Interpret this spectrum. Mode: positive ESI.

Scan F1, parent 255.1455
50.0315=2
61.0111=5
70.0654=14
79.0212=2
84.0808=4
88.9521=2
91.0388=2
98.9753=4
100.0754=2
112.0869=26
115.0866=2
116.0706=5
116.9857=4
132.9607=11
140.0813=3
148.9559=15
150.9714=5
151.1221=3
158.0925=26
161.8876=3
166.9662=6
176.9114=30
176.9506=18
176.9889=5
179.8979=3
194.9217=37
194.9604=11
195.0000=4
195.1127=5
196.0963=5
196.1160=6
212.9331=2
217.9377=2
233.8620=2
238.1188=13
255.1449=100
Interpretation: Losses from the precursor: NH3 to 238.1188. Low-mass fragments fit 158.0925 C6H12N3O2+, 112.0869 C5H10N3+, 70.0654 C4H8N+. Possible markers: 70.0654 (proline immonium). No formula scored well. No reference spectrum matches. tR 0.5 min.

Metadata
MS platform: Q Exactive
Preparation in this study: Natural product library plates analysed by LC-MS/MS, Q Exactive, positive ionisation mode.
Sample: method: Q Exactive, positive mode; material: natural product library plate
Title: NIH NPAC ACONN Natural Products - Q-Exactive - Positive
